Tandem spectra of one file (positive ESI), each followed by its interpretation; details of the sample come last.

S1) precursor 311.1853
209.1171:999[C12H17O3+] 265.1802:995[C16H25O3+ loss of CH2O2] 199.0601:775[C9H11O5+] 266.1835:633 95.0855:524[C7H11+] 293.2091:471 81.0701:436[C6H9+] 255.1223:417[C13H19O5+ loss of C4H8] 109.1012:406[C8H13+] 123.0805:403[C8H11O+] 131.0856:378[C10H11+] 237.1113:377[C13H17O4+ loss of C4H10O] 95.0491:352[C6H7O+] 275.2009:350
Best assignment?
C17H27O5+; most likely C17H26O5 as [M+H]+. No structure assigned. It comes off at 9.8 min.

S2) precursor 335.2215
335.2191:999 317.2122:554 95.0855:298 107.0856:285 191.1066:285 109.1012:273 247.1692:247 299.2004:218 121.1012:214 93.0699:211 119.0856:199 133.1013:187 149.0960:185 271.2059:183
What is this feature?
Precursor loses 2 H2O to 299.2004, CH2O2 + H2O to 271.2059. By mass alone: 149.0960 C10H13O+, 133.1013 C10H13+, 121.1012 C9H13+, 119.0856 C9H11+, 109.1012 C8H13+, 107.0856 C8H11+, 95.0855 C7H11+, 93.0699 C7H9+. No confident formula. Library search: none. It comes off at 9.8 min.

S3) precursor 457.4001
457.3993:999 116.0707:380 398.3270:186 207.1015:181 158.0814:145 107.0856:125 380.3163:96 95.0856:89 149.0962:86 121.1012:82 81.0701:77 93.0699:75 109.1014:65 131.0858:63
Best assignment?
Precursor loses C3H9N to 398.3270. Candidate ion formulas, none certain: C26H53N2O4+ (score 0.71, explains 100%). If C26H53N2O4+: peaks explained: 398.3270 C23H44NO4+, 380.3163 C23H42NO3+, 207.1015 C12H15O3+, 158.0814 C7H12NO3+, 149.0962 C10H13O+, 131.0858 C10H11+, 121.1012 C9H13+, 116.0707 C5H10NO2+, 109.1014 C8H13+, 107.0856 C8H11+, 95.0856 C7H11+, 93.0699 C7H9+, 81.0701 C6H9+. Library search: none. It comes off at 9.9 min.

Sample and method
Source given for the study: environmental samples
Instrument: Q Exactive
Preparation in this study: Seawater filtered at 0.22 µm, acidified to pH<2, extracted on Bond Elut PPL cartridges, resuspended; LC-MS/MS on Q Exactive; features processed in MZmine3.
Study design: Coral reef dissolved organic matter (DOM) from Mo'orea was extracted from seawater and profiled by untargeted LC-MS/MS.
Material: seawater DOM (PPL extract)
Method: Q Exactive LC-MS/MS, PPL extract
Setting: coral reef, Mo'orea
Title: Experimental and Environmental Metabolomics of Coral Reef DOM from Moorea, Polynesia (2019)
